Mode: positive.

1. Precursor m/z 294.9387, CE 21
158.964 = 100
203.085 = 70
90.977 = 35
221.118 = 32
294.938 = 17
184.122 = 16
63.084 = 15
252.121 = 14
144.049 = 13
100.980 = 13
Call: Probably not a sample metabolite as such: salt cluster ion, C4O4F6Na3+. (p = 0.96). Elutes at 813 s.

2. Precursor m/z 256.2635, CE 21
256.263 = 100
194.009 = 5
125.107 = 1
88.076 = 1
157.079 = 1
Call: The ion is C16H34NO+. Possibly formed in the source. Elutes at 818 s.

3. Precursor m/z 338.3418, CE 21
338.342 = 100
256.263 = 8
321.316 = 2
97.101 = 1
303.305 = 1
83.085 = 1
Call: Ion C22H44NO+, likely [M+H]+ of C22H43NO; structure open. (p = 0.75). Elutes at 814 s.
Possible structures for C22H43NO [M+H]+ (probability): N-cyclohexylhexadecanamide, CCCCCCCCCCCCCCCC(=O)NC1CCCCC1 (11%); other (89%)
Peaks: 83.085 C6H11+; 97.101 C7H13+; 256.263 C16H34NO+ (loss of C6H10); 303.305 C22H39+ (loss of H2O + NH3); 338.342 precursor

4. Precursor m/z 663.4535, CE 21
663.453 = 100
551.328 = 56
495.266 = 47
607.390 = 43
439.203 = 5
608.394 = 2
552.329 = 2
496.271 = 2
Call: [M+H]+ of C42H63O4P, probably Tris(2,4-di-tert-butylphenyl)phosphate, CC(C)(C)c1ccc(OP(=O)(Oc2ccc(C(C)(C)C)cc2C(C)(C)C)Oc2ccc(C(C)(C)C)cc2C(C)(C)C)c(C(C)(C)C)c1. (p = 0.81). Elutes at 808 s.
Possible structures for C42H63O4P [M+H]+ (probability): Tris(2,4-di-tert-butylphenyl)phosphate, CC(C)(C)c1ccc(OP(=O)(Oc2ccc(C(C)(C)C)cc2C(C)(C)C)Oc2ccc(C(C)(C)C)cc2C(C)(C)C)c(C(C)(C)C)c1 (81%); other (19%)
Peaks: 439.203 C26H32O4P+; 495.266 C30H40O4P+; 551.328 C34H48O4P+; 607.390 C38H56O4P+ (loss of C4H8); 663.453 precursor

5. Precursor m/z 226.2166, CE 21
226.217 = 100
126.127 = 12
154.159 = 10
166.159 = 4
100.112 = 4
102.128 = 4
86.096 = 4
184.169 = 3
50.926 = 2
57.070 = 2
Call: Best ion formula, uncertain: C14H28NO+. (p = 0.84) The spectrum may be mixed. Elutes at 813 s.
Peaks: 57.070 C4H9+; 86.096 C5H12N+; 100.112 C6H14N+; 102.128 C6H16N+; 126.127 C8H16N+; 154.159 C10H20N+ (loss of C4H8O); 166.159 C11H20N+ (loss of C3H8O); 184.169 C11H22NO+ (loss of C3H6); 226.217 precursor

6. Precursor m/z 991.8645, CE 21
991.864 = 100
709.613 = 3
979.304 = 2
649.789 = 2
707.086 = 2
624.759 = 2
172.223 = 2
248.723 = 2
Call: The ion is C63H116NaO6+. Another ion of the same compound would help confirm this. Elutes at 814 s.

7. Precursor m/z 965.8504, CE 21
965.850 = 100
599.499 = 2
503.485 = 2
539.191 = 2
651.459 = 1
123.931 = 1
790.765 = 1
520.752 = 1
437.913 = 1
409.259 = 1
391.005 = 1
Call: The ion is C61H114NaO6+. Another ion of the same compound would help confirm this. Elutes at 811 s.

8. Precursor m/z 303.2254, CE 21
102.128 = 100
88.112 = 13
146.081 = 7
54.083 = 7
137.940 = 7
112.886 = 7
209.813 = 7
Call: Not annotated. Elutes at 809 s.

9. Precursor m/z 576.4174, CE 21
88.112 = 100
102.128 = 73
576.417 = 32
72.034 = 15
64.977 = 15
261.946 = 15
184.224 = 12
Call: Tentative formulas, best first: C34H59NO4P+ (55% of fragment height). Elutes at 811 s.

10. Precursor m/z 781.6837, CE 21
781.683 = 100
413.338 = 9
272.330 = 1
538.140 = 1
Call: Tentatively the lipid CE 26:3 (C53H90O2, [M+Na]+). Another ion of the same compound would help confirm this. (p = 0.67). Elutes at 809 s.
Peaks: 413.338 C26H46NaO2+; 781.683 precursor

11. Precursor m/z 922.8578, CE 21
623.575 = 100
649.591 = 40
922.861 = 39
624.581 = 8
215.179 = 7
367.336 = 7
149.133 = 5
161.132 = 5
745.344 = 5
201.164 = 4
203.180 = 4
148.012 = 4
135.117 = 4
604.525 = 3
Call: Not annotated. Elutes at 818 s.

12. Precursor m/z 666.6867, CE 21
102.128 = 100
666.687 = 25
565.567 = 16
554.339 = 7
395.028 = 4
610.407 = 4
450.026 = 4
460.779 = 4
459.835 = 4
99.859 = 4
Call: Tentative formulas, best first: C42H88N3O2+ (49% of fragment height). Elutes at 809 s.

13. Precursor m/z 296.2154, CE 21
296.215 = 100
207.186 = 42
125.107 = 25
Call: Tentative formulas, best first: C16H30N3S+ (85% of fragment height). If right, neutral C16H29N3S, [M+H]+. Under C16H30N3S+: main product ions: 207.186 C13H23N2+, 125.107 C7H13N2+. Elutes at 803 s.

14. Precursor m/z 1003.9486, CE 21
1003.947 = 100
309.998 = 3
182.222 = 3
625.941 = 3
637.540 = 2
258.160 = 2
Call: Best ion formula, uncertain: C64H124NO6+. The selected precursor is its M+1 isotope peak. Elutes at 808 s.

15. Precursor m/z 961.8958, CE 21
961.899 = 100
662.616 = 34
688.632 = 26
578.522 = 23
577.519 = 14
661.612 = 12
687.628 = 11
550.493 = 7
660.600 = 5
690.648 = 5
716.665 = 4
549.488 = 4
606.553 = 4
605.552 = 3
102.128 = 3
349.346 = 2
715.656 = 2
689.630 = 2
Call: The ion is C61H118NO6+. The selected precursor is its M+1 isotope peak. Elutes at 806 s.

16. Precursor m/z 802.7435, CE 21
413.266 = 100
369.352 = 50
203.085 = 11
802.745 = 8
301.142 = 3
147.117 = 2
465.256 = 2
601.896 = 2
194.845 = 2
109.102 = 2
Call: Best ion formula, uncertain: C55H96NO2+. Some main peaks are unassigned, so the spectrum may be mixed. Elutes at 815 s.

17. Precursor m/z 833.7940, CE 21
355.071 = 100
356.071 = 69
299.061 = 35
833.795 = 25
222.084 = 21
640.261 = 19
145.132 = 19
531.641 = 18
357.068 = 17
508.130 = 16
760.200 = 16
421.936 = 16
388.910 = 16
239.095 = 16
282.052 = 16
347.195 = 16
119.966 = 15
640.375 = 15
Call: Likely siloxane background ion. This scan alone may not settle the call. (p = 0.93). Elutes at 809 s.

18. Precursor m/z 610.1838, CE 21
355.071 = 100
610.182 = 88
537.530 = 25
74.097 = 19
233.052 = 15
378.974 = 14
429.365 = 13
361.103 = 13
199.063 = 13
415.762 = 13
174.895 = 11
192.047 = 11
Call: Likely siloxane background ion. This scan alone may not settle the call. (p = 0.93). Elutes at 818 s.

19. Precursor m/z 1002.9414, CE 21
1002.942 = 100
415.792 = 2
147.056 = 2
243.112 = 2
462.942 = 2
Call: Best ion formula, uncertain: C64H124NO6+. This scan alone may not settle the call. Elutes at 807 s.

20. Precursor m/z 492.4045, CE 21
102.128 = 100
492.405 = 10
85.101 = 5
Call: Best ion formula, uncertain: C30H54NO4+. This scan alone may not settle the call. (p = 0.80). Elutes at 813 s.
Peaks: 85.101 C6H13+; 492.405 precursor

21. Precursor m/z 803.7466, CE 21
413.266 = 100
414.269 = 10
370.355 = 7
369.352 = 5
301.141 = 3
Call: Best ion formula, uncertain: C55H96NO2+. The selected precursor is its M+1 isotope peak. The spectrum may be mixed. Elutes at 816 s.

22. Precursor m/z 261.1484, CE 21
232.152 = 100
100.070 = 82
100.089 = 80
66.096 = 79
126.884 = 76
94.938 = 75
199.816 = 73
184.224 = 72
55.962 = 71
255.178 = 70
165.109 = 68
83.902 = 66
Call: Best ion formula, uncertain: C16H21O3+. This scan alone may not settle the call. Some main peaks are unassigned, so the spectrum may be mixed. Elutes at 812 s.

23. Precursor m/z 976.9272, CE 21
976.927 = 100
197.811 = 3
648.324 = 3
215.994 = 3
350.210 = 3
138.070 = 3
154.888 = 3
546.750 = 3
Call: Best ion formula, uncertain: C62H122NO6+. This scan alone may not settle the call. Elutes at 804 s.

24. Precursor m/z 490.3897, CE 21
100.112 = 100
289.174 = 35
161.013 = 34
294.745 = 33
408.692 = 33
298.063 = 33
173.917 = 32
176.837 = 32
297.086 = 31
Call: The ion is C30H52NO4+. This scan alone may not settle the call. Some main peaks are unassigned, so the spectrum may be mixed. Elutes at 816 s.

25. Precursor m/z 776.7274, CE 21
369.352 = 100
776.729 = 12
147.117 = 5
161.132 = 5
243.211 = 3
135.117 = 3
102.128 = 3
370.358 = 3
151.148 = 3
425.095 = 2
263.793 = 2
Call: Tentatively the lipid CE 26:3 (C53H90O2, [M+NH4]+). (p = 0.71). Elutes at 806 s.
Peaks: 147.117 C11H15+; 161.132 C12H17+; 369.352 C27H45+; 776.729 precursor

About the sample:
Source: Homo sapiens; human cytomegalovirus
Instrument: Thermo Orbitrap Exploris 240
Study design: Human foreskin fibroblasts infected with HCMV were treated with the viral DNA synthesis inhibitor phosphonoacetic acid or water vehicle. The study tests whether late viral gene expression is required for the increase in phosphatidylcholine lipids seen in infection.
Sample metadata: time: 72 hours post infection; method: positive mode, reversed phase C18; treatment: HCMV infection with phosphonoacetic acid; material: cultured primary fibroblast cells; strain: primary human foreskin fibroblasts (HFF); dose: 100 ug/mL
Project: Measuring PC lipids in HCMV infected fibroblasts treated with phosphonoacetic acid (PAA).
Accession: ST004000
